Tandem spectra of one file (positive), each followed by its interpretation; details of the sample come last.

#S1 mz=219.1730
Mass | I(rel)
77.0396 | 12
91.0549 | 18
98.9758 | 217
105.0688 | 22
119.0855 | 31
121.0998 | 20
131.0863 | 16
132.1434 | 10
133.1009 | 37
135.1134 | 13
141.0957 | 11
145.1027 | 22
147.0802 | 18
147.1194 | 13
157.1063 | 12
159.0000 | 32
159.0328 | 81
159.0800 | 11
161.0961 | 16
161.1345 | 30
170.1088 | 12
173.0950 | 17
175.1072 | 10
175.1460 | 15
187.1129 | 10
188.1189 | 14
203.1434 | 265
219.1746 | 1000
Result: Ion formula C15H23O+; adduct and structure open. Observed at 5.6 min.

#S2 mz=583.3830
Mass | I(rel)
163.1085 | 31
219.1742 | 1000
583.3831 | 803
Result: Ion formula probably C33H51N4O5+. Estimated probability 0.57. Observed at 5.6 min.
Peak formulas, by exact mass: 583.3831 = C33H51N4O5+ (precursor); 219.1742 = C15H23O+
Possible structures for C33H47N3O5 [M+NH4]+ (probability): CC(C)(C)c1cc(Cn2c(=O)[nH]c(=O)n(Cc3cc(C(C)(C)C)c(O)c(C(C)(C)C)c3)c2=O)cc(C(C)(C)C)c1O: 0.46; something else: 0.54

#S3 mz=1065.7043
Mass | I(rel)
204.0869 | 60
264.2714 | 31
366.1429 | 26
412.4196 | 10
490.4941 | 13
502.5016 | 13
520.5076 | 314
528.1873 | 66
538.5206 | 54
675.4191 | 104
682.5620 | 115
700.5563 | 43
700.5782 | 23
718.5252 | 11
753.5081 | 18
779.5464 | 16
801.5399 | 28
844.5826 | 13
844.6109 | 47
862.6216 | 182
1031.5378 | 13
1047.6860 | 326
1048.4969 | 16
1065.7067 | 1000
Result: Ion formula C54H101N2O18+; adduct and structure open. Observed at 5.6 min.

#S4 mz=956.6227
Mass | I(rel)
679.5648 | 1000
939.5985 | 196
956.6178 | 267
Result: Probably PI 42:6, C51H87O13P, as [M+NH4]+. Estimated probability 0.78. Observed at 6.2 min.
Peak formulas, by exact mass: 956.6178 = C51H91NO13P+ (precursor); 939.5985 = C51H88O13P+ loss of NH3

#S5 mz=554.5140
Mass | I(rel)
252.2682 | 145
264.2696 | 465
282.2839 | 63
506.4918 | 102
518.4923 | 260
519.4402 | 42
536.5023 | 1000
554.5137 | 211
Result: Ion C34H68NO4+, likely [M+H]+ of C34H67NO4; structure open. Likely class: Sphingolipids. Estimated probability 0.89. Observed at 6.5 min.
Peak formulas, by exact mass: 554.5137 = C34H68NO4+ (precursor); 536.5023 = C34H66NO3+ loss of H2O; 518.4923 = C34H64NO2+ loss of 2 H2O; 506.4918 = C33H64NO2+ loss of CH4O2; 264.2696 = C18H34N+; 252.2682 = C17H34N+

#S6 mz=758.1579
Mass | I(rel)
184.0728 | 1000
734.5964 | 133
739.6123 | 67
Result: Unknown. Observed at 6.6 min.

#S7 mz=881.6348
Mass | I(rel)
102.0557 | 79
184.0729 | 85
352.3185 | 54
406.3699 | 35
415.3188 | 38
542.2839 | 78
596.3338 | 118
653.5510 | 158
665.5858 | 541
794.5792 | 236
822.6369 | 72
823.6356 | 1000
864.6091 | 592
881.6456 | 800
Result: Mass differences fit NH3 to 864.6091. Low-mass fragments fit 102.0557 C4H8NO2+. Observed at 7.0 min.

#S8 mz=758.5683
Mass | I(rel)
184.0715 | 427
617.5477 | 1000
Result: Ion formula C42H81NO8P+; adduct and structure open. Likely class: Glycerophospholipids. Estimated probability 0.99. Observed at 7.1 min.
Peak formulas, by exact mass: 617.5477 = C40H73O4+

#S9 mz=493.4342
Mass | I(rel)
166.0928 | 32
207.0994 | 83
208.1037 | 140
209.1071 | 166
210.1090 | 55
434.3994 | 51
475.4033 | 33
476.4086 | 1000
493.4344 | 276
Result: Tentative formulas, best first: C28H58N2NaO3+ (63% of fragment height). Mass differences fit NH3 to 476.4086. Observed at 7.1 min.

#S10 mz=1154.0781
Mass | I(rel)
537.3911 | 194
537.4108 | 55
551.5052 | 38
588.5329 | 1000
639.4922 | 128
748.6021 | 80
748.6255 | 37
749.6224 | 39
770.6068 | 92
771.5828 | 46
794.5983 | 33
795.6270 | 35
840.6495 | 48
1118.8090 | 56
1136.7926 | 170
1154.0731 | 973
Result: Ion formula probably C72H142N2NaO6+. This ion alone may not settle the call. Observed at 7.5 min.

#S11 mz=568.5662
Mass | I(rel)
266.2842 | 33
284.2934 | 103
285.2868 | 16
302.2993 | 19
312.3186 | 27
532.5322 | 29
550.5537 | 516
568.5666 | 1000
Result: Tentative formulas, best first: C36H74NO3+ (49% of fragment height). Top candidate: [M+H]+ of C36H73NO3. Under C36H74NO3+: assigned ions: 550.5537 C36H72NO2+, 284.2934 C18H38NO+, 266.2842 C18H36N+. Mass differences fit H2O to 550.5537. Observed at 7.6 min.

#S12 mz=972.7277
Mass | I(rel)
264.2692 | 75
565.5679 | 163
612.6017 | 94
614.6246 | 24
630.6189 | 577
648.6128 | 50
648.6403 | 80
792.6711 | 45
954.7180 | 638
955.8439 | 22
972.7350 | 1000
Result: A weak lead: Hex2Cer 42:2;O2, C54H101NO13, [M+H]+. Estimated probability 0.56. Observed at 7.6 min.
Peak formulas, by exact mass: 972.7350 = C54H102NO13+ (precursor); 954.7180 = C54H100NO12+ loss of H2O; 792.6711 = C48H90NO7+; 630.6189 = C42H80NO2+; 565.5679 = C41H73+; 264.2692 = C18H34N+

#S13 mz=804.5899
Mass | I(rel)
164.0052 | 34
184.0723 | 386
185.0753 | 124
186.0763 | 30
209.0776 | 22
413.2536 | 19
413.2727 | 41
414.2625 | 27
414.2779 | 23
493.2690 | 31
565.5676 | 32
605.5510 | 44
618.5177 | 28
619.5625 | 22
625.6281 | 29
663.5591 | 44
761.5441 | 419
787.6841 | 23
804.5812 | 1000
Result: Ion formula probably C45H84NNaO7P+. This ion alone may not settle the call. Estimated probability 0.82. Observed at 8.0 min.
Peak formulas, by exact mass: 804.5812 = C45H84NNaO7P+ (precursor); 761.5441 = C43H79NaO7P+ loss of C2H5N; 493.2690 = C25H43NaO6P+; 209.0776 = C9H14NaO4+

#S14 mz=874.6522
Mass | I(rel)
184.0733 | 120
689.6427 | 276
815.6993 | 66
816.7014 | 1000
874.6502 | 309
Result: Ion formula C48H93NO10P+; adduct and structure open. Much of the strong signal is not assigned to this ion. Observed at 8.1 min.

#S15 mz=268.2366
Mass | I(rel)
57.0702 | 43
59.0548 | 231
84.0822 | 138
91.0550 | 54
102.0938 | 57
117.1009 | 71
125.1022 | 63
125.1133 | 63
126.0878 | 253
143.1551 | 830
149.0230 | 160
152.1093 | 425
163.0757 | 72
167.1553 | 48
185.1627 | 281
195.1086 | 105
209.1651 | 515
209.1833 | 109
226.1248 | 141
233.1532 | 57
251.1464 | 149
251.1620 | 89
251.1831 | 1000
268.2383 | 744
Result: Low-mass fragments fit 143.1551 C8H19N2+. Observed at 8.3 min.

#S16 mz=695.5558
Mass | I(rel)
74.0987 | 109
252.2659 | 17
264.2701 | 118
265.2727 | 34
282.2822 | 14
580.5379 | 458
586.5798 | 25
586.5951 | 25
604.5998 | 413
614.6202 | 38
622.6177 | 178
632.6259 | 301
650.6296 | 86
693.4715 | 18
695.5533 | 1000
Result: Ion formula C43H76NaO5+; adduct and structure open. This ion alone may not settle the call. Observed at 8.4 min.

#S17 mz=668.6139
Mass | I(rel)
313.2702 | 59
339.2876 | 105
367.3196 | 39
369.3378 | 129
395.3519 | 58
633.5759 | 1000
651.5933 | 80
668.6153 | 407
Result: Ion formula probably C41H82NO5+. A better scan would help confirm this. Observed at 8.8 min.

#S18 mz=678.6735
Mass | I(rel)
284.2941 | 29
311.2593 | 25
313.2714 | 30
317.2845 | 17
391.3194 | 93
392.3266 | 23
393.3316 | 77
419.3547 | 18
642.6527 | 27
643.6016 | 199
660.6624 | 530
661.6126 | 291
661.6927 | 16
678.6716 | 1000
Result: Ion C44H88NO3+, likely [M+H]+ of C44H87NO3; structure open. Observed at 9.0 min.

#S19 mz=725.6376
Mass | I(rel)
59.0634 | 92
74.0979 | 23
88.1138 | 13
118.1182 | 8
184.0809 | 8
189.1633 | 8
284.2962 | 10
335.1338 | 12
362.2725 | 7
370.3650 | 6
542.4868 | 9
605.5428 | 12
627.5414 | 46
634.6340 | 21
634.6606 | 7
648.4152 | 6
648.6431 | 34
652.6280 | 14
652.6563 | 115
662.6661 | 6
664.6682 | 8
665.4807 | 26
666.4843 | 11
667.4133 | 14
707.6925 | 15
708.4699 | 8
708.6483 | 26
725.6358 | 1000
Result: Ion formula probably C43H85N2O6+. This ion alone may not settle the call. Observed at 9.1 min.

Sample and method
Run type: pooled QC
Study: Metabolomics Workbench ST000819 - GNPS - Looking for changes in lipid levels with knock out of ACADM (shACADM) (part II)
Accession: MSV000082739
